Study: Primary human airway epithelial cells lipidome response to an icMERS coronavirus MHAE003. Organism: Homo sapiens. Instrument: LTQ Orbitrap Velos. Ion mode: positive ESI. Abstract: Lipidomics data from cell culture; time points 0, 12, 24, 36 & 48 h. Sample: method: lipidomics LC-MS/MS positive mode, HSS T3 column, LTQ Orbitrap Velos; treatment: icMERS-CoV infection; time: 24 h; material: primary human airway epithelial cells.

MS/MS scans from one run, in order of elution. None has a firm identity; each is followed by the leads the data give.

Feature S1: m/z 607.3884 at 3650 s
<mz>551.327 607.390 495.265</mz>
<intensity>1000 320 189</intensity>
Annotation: C38H56O4P+; most likely C38H55O4P as [M+H]+. No structure assigned. This scan alone may not settle the call.
Peaks:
495.265 C30H40O4P+
551.327 C34H48O4P+ (C4H8 lost)
607.390 precursor
Structure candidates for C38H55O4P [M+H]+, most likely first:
CC(C)(C)c1ccc(OP(=O)(Oc2ccc(C(C)(C)C)cc2C(C)(C)C)Oc2ccc(C(C)(C)C)cc2C(C)(C)C)cc1 (in silico), p=12%
other, p=88%

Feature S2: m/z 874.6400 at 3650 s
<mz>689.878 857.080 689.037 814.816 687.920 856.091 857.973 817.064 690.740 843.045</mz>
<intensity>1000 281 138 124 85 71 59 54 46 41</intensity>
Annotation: Best ion formula, uncertain: C48H91NO10P+. The selected precursor is its M+2 isotope peak.

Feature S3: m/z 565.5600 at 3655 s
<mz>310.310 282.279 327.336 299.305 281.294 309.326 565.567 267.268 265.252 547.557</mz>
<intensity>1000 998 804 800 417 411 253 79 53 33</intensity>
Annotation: Likely N-[2-(hexadecanoylamino)ethyl]octadecanamide, CCCCCCCCCCCCCCCCCC(=O)NCCNC(=O)CCCCCCCCCCCCCCC or a close isomer (C36H72N2O2, [M+H]+). Class: Fatty Acyls.
Peaks:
265.252 C18H33O+
267.268 C18H35O+
281.294 C18H37N2+
282.279 C18H36NO+
299.305 C18H39N2O+
309.326 C20H41N2+
310.310 C20H40NO+
327.336 C20H43N2O+
565.567 precursor
Structure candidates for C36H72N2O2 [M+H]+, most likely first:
N-[2-(hexadecanoylamino)ethyl]octadecanamide, CCCCCCCCCCCCCCCCCC(=O)NCCNC(=O)CCCCCCCCCCCCCCC, p=73%
other, p=27%

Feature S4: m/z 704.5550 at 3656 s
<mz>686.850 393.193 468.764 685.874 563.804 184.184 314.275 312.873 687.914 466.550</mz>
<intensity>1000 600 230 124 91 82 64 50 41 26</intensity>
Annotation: Composition C39H79NO7P+; not identified further. This scan alone may not settle the call. Much of the strong signal is not assigned to this ion.

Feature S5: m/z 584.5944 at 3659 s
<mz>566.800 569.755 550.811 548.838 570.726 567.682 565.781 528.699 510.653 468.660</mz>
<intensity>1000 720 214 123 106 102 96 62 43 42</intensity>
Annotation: Best ion formula, uncertain: C37H78NO3+. This scan alone may not settle the call. Much of the strong signal is not assigned to this ion.

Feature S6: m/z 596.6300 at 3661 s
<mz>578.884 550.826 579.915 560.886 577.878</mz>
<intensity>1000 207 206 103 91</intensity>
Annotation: Likely inorganic or metal-containing ion.

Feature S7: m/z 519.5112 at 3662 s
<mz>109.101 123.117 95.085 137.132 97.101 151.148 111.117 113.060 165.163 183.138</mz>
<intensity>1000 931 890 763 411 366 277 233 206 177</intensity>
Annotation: Best ion formula, uncertain: C35H67O2+.
Peaks:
95.085 C7H11+
97.101 C7H13+
109.101 C8H13+
111.117 C8H15+
113.060 C6H9O2+
123.117 C9H15+
137.132 C10H17+
151.148 C11H19+
165.163 C12H21+
183.138 C11H19O2+

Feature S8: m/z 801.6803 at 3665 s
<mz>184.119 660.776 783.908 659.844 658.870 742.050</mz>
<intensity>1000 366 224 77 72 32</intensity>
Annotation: Tentatively the lipid SM 41:1;O2 (C46H94N2O6P, [M]+). This scan alone may not settle the call.

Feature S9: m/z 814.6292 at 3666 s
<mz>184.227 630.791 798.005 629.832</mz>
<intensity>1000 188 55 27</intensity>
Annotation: Best ion formula, uncertain: C46H89NO8P+. Much of the strong signal is not assigned to this ion.

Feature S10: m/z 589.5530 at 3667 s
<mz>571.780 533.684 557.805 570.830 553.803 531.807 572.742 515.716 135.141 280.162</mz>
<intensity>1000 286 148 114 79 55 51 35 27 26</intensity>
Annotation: Composition C39H73O3+; not identified further. This scan alone may not settle the call. Much of the strong signal is not assigned to this ion.

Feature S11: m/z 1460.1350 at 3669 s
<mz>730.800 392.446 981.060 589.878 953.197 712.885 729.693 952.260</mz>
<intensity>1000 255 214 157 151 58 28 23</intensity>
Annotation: Composition C82H161N2O14P2+; not identified further. Another ion of the same compound would help confirm this. Much of the strong signal is not assigned to this ion.

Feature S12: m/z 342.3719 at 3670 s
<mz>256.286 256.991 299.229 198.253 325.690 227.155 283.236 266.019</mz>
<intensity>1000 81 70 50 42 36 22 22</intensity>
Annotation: Composition C22H48NO+; not identified further. This scan alone may not settle the call. Much of the strong signal is not assigned to this ion.

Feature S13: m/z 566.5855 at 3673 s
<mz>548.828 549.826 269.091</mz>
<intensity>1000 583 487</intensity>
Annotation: Best ion formula, uncertain: C37H76NO2+.

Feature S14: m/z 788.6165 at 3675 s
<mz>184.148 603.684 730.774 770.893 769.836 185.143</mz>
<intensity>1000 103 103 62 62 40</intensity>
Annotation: Best ion formula, uncertain: C44H87NO8P+. Much of the strong signal is not assigned to this ion.

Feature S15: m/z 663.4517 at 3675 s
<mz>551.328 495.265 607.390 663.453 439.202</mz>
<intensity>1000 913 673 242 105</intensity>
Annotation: Likely Tris(2,4-di-tert-butylphenyl)phosphate, CC(C)(C)c1ccc(OP(=O)(Oc2ccc(C(C)(C)C)cc2C(C)(C)C)Oc2ccc(C(C)(C)C)cc2C(C)(C)C)c(C(C)(C)C)c1 (C42H63O4P, [M+H]+). Class: Organic phosphoric acids and derivatives.
Peaks:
439.202 C26H32O4P+
495.265 C30H40O4P+
551.328 C34H48O4P+
607.390 C38H56O4P+ (C4H8 lost)
663.453 precursor
Structure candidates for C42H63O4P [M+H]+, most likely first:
Tris(2,4-di-tert-butylphenyl)phosphate, CC(C)(C)c1ccc(OP(=O)(Oc2ccc(C(C)(C)C)cc2C(C)(C)C)Oc2ccc(C(C)(C)C)cc2C(C)(C)C)c(C(C)(C)C)c1, p=80%
tris(3,5-ditert-butylphenyl) phosphate, CC(C)(C)c1cc(OP(=O)(Oc2cc(C(C)(C)C)cc(C(C)(C)C)c2)Oc2cc(C(C)(C)C)cc(C(C)(C)C)c2)cc(C(C)(C)C)c1, p=4%
other, p=16%

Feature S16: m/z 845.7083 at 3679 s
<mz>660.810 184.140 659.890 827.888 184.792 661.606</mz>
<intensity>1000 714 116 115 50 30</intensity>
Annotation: Best ion formula, uncertain: C48H98N2O7P+. This scan alone may not settle the call. Much of the strong signal is not assigned to this ion.

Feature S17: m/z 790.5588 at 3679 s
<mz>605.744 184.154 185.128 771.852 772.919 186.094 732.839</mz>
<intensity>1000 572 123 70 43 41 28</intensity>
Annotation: Best ion formula, uncertain: C42H81NO10P+. This scan alone may not settle the call. Much of the strong signal is not assigned to this ion.

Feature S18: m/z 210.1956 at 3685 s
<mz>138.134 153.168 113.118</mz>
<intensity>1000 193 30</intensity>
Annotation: Composition C12H24N3+; not identified further. This scan alone may not settle the call. Much of the strong signal is not assigned to this ion.

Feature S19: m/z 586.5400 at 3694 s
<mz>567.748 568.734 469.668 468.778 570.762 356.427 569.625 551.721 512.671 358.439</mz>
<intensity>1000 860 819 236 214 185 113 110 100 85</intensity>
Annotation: Best ion formula, uncertain: C35H72NO5+. This scan alone may not settle the call.

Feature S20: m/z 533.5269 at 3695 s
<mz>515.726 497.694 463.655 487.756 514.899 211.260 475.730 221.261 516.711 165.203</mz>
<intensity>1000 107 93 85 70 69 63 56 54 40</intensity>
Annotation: Composition C36H69O2+; not identified further. This scan alone may not settle the call.

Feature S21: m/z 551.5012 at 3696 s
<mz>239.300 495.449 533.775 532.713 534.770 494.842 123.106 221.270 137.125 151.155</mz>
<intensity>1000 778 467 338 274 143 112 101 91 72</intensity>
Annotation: Composition C35H67O4+; not identified further. This scan alone may not settle the call.

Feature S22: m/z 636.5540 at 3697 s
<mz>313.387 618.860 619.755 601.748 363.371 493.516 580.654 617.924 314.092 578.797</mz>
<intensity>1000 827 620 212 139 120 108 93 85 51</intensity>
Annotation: Best ion formula, uncertain: C39H74NO5+. This scan alone may not settle the call.

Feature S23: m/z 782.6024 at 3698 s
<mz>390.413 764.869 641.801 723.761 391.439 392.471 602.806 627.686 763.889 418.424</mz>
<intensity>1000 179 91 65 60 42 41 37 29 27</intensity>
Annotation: Best ion formula, uncertain: C45H85NO7P+.

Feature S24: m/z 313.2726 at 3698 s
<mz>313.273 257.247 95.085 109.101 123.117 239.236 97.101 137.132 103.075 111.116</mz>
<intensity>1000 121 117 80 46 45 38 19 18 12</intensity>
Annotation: Probably MG 16:0, C19H38O4, as [M+H-H2O]+.
Peaks:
95.085 C7H11+
97.101 C7H13+
103.075 C5H11O2+
109.101 C8H13+
111.116 C8H15+
123.117 C9H15+
137.132 C10H17+
239.236 C16H31O+ (C3H6O2 lost)
257.247 C16H33O2+ (C3H4O lost)
313.273 precursor

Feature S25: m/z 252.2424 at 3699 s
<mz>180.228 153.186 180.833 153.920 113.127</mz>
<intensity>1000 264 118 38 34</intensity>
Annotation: Composition C15H30N3+; not identified further. This scan alone may not settle the call. Much of the strong signal is not assigned to this ion.

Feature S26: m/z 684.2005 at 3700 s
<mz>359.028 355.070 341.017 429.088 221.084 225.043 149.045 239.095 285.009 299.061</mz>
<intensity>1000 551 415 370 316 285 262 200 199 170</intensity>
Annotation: Likely siloxane background ion.

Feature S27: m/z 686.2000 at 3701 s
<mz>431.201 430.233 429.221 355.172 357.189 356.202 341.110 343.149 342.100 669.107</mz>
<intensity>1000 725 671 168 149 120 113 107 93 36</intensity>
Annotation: Likely siloxane background ion. This scan alone may not settle the call.

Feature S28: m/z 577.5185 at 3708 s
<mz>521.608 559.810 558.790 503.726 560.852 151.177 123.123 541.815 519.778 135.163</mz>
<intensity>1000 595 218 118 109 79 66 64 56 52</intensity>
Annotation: Composition C37H69O4+; not identified further. This scan alone may not settle the call.

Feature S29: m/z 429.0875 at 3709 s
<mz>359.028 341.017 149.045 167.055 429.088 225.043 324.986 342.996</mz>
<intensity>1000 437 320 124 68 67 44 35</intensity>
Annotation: Likely siloxane background ion.

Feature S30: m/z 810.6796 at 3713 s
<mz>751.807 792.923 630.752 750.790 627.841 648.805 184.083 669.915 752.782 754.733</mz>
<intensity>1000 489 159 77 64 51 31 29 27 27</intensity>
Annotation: Best ion formula, uncertain: C48H92NO8+. Another ion of the same compound would help confirm this. Much of the strong signal is not assigned to this ion.

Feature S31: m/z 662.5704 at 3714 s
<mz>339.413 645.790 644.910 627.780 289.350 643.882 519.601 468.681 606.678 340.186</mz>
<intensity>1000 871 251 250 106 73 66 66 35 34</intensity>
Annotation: Likely inorganic or metal-containing ion.

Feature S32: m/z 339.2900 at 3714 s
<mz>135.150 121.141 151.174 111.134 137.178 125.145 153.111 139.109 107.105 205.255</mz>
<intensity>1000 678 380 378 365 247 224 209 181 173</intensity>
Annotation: Best ion formula, uncertain: C21H39O3+. This scan alone may not settle the call.

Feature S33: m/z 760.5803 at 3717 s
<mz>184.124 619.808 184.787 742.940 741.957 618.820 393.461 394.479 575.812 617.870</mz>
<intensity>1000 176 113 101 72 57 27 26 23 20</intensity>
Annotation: Tentatively the lipid PC 34:1 (C42H82NO8P, [M+H]+). This scan alone may not settle the call.

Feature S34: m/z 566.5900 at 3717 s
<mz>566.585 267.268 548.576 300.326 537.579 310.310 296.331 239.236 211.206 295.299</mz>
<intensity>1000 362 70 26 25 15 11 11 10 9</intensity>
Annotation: Likely inorganic or metal-containing ion. This scan alone may not settle the call.
